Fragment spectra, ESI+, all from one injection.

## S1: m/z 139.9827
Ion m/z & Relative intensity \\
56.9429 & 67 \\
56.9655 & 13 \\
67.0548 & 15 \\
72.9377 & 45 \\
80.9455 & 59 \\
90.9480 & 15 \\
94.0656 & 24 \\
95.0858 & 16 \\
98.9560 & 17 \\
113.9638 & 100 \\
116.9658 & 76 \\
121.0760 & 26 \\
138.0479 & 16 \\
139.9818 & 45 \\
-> Likely inorganic or metal-containing ion. Retention 57 s.

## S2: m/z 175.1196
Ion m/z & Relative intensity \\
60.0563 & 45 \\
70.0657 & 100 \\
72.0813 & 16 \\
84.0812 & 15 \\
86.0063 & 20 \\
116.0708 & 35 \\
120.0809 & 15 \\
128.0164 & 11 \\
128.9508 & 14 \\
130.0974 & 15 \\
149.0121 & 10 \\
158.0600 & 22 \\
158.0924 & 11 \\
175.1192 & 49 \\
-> Mass differences fit NH3 to 158.0924, CH3NO to 130.0974. Tentatively Arginine, NC(N)=NCCCC(N)C(=O)O (C6H14N4O2, [M+H]+). Likely class: Carboxylic acids and derivatives. Retention 57 s.
Chance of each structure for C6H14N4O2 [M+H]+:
- Arginine, NC(N)=NCCCC(N)C(=O)O 0.57
- something else 0.43

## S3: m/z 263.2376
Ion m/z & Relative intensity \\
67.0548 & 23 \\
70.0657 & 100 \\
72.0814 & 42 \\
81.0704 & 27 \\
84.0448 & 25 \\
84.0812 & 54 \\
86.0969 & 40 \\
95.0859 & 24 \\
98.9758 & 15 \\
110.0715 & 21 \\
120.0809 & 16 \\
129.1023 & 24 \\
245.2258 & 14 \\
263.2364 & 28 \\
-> By mass alone: 95.0859 C7H11+, 81.0704 C6H9+, 67.0548 C5H7+. Formula: undetermined. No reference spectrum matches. Retention 57 s.

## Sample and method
Organism: Mus musculus
MS platform: Q Exactive Plus
Sample metadata: material: large intestine tissue; health: acute Chagas disease (T. cruzi infected); treatment: carnitine; intestine segment position: A; time: 10 days of treatment
Data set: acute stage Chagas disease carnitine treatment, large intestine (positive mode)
